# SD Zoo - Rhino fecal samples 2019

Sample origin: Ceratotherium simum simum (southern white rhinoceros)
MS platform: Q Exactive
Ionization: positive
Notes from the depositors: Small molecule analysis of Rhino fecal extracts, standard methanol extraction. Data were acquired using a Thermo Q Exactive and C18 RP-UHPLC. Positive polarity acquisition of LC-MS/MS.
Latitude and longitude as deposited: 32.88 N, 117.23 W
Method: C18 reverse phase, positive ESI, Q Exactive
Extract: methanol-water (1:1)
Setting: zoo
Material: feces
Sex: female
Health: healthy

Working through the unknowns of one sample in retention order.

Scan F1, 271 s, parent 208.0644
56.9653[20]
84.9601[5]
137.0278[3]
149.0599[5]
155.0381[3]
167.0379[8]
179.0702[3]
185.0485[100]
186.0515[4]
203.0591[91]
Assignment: Probably not a sample metabolite as such: calcium adduct ion, CaC9H14NO2+.

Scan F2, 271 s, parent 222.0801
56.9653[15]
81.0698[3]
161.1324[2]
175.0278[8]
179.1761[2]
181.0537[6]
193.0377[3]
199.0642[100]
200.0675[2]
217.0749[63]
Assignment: Probably not a sample metabolite as such: calcium adduct ion, CaC10H16NO2+.

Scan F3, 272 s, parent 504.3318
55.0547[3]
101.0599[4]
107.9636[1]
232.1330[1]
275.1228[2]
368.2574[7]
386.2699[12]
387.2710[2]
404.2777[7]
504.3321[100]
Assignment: C29H46NO6+; most likely C29H45NO6 as [M+H]+. No structure assigned.

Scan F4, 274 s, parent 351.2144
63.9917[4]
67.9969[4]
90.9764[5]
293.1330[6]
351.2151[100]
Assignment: Best ion formula, uncertain: C18H32NaO5+. This scan alone may not settle the call.

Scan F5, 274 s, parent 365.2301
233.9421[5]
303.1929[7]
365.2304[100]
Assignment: Best ion formula, uncertain: C19H34NaO5+. This scan alone may not settle the call.
Peak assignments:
- 303.1929 C17H28NaO3+ loss of C2H6O2
- 365.2304 precursor

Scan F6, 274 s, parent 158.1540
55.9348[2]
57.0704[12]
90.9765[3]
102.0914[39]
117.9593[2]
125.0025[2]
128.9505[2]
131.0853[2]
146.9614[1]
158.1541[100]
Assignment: C9H20NO+; most likely C9H19NO as [M+H]+. No structure assigned. This scan alone may not settle the call.
Chance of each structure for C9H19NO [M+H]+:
- 3-methyl-N-(2-methylpropyl)butanamide, CC(C)CNC(=O)CC(C)C (4%)
- N,N-dibutylformamide, CCCCN(C=O)CCCC (4%)
- N-(2-methylpropyl)pentanamide, CCCCC(=O)NCC(C)C (4%)
- other (88%)
Peak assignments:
- 57.0704 C4H9+ loss of C5H11NO
- 102.0914 C5H12NO+ loss of C4H8
- 158.1541 precursor

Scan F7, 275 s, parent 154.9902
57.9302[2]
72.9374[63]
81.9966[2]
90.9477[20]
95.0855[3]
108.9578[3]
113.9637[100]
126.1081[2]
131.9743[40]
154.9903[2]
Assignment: Reads as inorganic or metal-containing ion.

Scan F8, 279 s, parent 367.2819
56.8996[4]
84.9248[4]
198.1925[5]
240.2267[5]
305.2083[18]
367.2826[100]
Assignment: Best ion formula, uncertain: C20H40NaO4+.

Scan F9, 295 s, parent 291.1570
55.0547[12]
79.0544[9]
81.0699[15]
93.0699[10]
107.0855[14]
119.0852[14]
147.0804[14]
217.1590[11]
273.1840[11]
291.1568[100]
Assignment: Best ion formula, uncertain: C15H24NaO4+.
Peak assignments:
- 55.0547 C4H7+
- 79.0544 C6H7+
- 81.0699 C6H9+
- 93.0699 C7H9+ loss of C8H15NaO4
- 107.0855 C8H11+ loss of C7H13NaO4
- 119.0852 C9H11+ loss of C6H13NaO4
- 147.0804 C10H11O+ loss of C5H13NaO3
- 217.1590 C15H21O+ loss of H3NaO3
- 291.1568 precursor

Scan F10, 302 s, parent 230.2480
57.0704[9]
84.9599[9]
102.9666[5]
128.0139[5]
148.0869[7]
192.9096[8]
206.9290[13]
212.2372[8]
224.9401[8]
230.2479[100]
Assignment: Best ion formula, uncertain: C14H32NO+.

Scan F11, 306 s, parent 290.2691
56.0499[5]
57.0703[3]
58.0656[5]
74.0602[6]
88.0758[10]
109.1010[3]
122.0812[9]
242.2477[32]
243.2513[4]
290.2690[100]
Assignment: C16H36NO3+; most likely C16H35NO3 as [M+H]+. No structure assigned.
Chance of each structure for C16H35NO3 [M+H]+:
- N,N-bis(2-hydroxyethyl)dodecan-1-amine oxide, CCCCCCCCCCCC[N+]([O-])(CCO)CCO (49%)
- other (51%)
Peak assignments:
- 56.0499 C3H6N+
- 57.0703 C4H9+
- 58.0656 C3H8N+
- 74.0602 C3H8NO+
- 88.0758 C4H10NO+
- 109.1010 C8H13+ loss of C8H23NO3
- 122.0812 C4H12NO3+ loss of C12H24
- 242.2477 C15H32NO+ loss of CH4O2
- 290.2690 precursor

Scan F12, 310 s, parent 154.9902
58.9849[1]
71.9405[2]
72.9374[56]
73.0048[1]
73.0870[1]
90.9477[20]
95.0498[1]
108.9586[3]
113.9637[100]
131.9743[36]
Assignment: Reads as inorganic or metal-containing ion.

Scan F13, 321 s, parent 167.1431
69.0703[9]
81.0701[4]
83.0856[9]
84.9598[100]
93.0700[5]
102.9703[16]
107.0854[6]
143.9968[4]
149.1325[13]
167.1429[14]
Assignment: The ion is C11H19O+. Much of the strong signal is not assigned to this ion.

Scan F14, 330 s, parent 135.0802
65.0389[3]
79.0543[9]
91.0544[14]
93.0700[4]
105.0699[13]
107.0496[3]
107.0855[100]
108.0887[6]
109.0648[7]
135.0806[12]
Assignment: C9H11O+; most likely C9H10O as [M+H]+. No structure assigned. Likely class: Benzene and substituted derivatives.
Chance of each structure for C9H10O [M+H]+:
- 3,4-Dimethylbenzaldehyde, Cc1ccc(C=O)cc1C (15%)
- 2,4-Dimethylbenzaldehyde, Cc1ccc(C=O)c(C)c1 (7%)
- 3,5-Dimethylbenzaldehyde, Cc1cc(C)cc(C=O)c1 (4%)
- other (74%)
Peak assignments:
- 79.0543 C6H7+ loss of C3H4O
- 91.0544 C7H7+ loss of C2H4O
- 93.0700 C7H9+ loss of C2H2O
- 105.0699 C8H9+ loss of CH2O
- 107.0855 C8H11+ loss of CO
- 109.0648 C7H9O+ loss of C2H2
- 135.0806 precursor

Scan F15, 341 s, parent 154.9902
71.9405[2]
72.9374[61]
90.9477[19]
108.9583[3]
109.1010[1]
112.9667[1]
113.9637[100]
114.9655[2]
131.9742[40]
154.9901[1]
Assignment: Reads as inorganic or metal-containing ion.

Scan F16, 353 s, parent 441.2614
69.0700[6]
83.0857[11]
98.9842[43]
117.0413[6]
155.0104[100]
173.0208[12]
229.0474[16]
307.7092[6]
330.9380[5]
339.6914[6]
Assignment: A weak lead: LPG O-14:1, C20H41O8P, [M+H]+.
Peak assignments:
- 69.0700 C5H9+
- 83.0857 C6H11+
- 98.9842 H4O4P+
- 155.0104 C3H8O5P+
- 173.0208 C3H10O6P+
- 229.0474 C6H14O7P+

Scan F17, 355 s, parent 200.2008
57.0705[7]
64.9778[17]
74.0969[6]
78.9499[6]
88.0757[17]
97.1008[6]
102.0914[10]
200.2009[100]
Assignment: [M+H]+ of C12H25NO; probably Dodecanamide, CCCCCCCCCCCC(N)=O or a near isomer.
Chance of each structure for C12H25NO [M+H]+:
- Dodecanamide, CCCCCCCCCCCC(N)=O (77%)
- other (23%)
Peak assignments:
- 57.0705 C4H9+ loss of C8H17NO
- 74.0969 C4H12N+ loss of C8H14O
- 88.0757 C4H10NO+ loss of C8H16
- 97.1008 C7H13+ loss of C5H13NO
- 102.0914 C5H12NO+ loss of C7H14
- 200.2009 precursor

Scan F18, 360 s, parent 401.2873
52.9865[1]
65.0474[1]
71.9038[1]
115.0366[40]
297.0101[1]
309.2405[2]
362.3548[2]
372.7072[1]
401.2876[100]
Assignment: C20H42NaO6+; most likely C20H42O6 as [M+Na]+. No structure assigned. This scan alone may not settle the call.
Peak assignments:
- 115.0366 C3H8NaO3+
- 309.2405 C17H34NaO3+ loss of C3H8O3
- 401.2876 precursor

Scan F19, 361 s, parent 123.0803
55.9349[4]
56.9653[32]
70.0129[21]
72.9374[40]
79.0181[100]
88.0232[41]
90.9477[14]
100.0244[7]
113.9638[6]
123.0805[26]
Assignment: C8H11O+; most likely C8H10O as [M+H]+. No structure assigned. Much of the strong signal is not assigned to this ion.

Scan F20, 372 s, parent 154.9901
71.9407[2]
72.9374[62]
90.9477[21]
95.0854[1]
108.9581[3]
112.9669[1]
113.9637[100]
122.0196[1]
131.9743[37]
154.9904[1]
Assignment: Reads as inorganic or metal-containing ion.

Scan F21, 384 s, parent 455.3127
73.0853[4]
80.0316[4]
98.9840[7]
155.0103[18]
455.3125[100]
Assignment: C27H44NaO4+; most likely C27H44O4 as [M+Na]+. No structure assigned. This ion alone may not settle the call.

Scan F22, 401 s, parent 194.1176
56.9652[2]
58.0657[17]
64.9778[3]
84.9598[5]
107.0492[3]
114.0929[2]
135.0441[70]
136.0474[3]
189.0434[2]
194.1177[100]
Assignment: [M]+ of C11H16NO2; best candidate, uncertain: (4-carboxyphenyl)methyl-trimethylazanium, C[N+](C)(C)Cc1ccc(C(=O)O)cc1.
Chance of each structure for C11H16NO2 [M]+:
- (4-carboxyphenyl)methyl-trimethylazanium, C[N+](C)(C)Cc1ccc(C(=O)O)cc1 (57%)
- (3-carboxyphenyl)methyl-trimethylazanium, C[N+](C)(C)Cc1cccc(C(=O)O)c1 (6%)
- other (37%)
Peak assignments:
- 58.0657 C3H8N+ loss of C8H8O2
- 107.0492 C7H7O+ loss of C4H9NO
- 135.0441 C8H7O2+ loss of C3H9N
- 194.1177 precursor

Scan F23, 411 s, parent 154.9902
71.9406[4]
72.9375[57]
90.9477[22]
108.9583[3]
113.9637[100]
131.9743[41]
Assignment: Reads as inorganic or metal-containing ion.

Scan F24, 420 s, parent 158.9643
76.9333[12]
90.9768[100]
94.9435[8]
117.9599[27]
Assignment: Reads as inorganic or metal-containing ion.

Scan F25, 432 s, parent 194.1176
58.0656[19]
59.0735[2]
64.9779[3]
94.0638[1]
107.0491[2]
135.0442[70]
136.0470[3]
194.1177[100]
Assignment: [M]+ of C11H16NO2; best candidate, uncertain: (4-carboxyphenyl)methyl-trimethylazanium, C[N+](C)(C)Cc1ccc(C(=O)O)cc1.
Chance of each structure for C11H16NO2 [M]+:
- (4-carboxyphenyl)methyl-trimethylazanium, C[N+](C)(C)Cc1ccc(C(=O)O)cc1 (58%)
- (3-carboxyphenyl)methyl-trimethylazanium, C[N+](C)(C)Cc1cccc(C(=O)O)c1 (6%)
- other (36%)
Peak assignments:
- 58.0656 C3H8N+ loss of C8H8O2
- 135.0442 C8H7O2+ loss of C3H9N
- 194.1177 precursor

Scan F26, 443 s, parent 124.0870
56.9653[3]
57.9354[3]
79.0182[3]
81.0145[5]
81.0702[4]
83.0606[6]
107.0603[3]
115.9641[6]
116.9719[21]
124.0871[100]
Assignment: C6H10N3+; most likely C6H9N3 as [M+H]+. No structure assigned.

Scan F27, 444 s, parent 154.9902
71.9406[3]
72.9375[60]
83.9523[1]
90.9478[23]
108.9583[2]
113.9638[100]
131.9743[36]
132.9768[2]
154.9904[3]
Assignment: Reads as inorganic or metal-containing ion.

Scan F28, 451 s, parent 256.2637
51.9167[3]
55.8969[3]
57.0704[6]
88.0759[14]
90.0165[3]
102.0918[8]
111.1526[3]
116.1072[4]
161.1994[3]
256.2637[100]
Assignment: Tentatively Palmitamide, CCCCCCCCCCCCCCCC(N)=O or a related isomer (C16H33NO, [M+H]+).
Chance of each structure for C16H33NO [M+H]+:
- Palmitamide, CCCCCCCCCCCCCCCC(N)=O (52%)
- other (48%)
Peak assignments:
- 57.0704 C4H9+ loss of C12H25NO
- 88.0759 C4H10NO+ loss of C12H24
- 102.0918 C5H12NO+ loss of C11H22
- 116.1072 C6H14NO+ loss of C10H20
- 256.2637 precursor

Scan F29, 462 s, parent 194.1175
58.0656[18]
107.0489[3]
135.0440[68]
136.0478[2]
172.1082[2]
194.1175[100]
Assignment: [M]+ of C11H16NO2; best candidate, uncertain: (4-carboxyphenyl)methyl-trimethylazanium, C[N+](C)(C)Cc1ccc(C(=O)O)cc1.
Chance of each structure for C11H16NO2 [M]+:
- (4-carboxyphenyl)methyl-trimethylazanium, C[N+](C)(C)Cc1ccc(C(=O)O)cc1 (58%)
- (3-carboxyphenyl)methyl-trimethylazanium, C[N+](C)(C)Cc1cccc(C(=O)O)c1 (6%)
- other (36%)
Peak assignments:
- 58.0656 C3H8N+ loss of C8H8O2
- 107.0489 C7H7O+ loss of C4H9NO
- 135.0440 C8H7O2+ loss of C3H9N
- 194.1175 precursor

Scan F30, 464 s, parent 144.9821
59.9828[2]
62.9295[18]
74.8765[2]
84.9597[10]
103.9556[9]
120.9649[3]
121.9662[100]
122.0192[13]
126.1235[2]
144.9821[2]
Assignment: Reads as inorganic or metal-containing ion.
